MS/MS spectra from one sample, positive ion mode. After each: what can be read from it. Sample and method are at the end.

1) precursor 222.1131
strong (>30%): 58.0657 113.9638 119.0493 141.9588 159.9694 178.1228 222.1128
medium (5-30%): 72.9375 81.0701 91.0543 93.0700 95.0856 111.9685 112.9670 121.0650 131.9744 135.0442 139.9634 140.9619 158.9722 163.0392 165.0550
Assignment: Mass differences fit CO2 to 178.1228, C5H7NO3 to 93.0700. Best ion formula, uncertain: C12H16NO3+. Observed at 5.2 min.

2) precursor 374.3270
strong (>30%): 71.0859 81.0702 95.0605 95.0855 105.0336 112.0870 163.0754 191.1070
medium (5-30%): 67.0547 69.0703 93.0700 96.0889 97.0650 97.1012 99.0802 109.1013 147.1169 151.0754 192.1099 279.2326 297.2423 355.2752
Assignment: The ion is C21H44NO4+. This scan alone may not settle the call. Observed at 5.2 min.

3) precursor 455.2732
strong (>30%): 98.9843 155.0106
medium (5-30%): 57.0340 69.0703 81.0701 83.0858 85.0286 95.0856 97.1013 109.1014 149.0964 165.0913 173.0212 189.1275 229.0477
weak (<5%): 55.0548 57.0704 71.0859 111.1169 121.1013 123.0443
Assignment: Low-mass fragments fit 149.0964 C10H13O+, 83.0858 C6H11+, 69.0703 C5H9+. Observed at 5.2 min.

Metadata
Species: Mus musculus
Instrument: Q Exactive
Run details: material: feces; method: C18 positive mode DDA Q Exactive
Data set: Maternal Infant Mouse Antibiotics
Tags: antibiotics, milk
MassIVE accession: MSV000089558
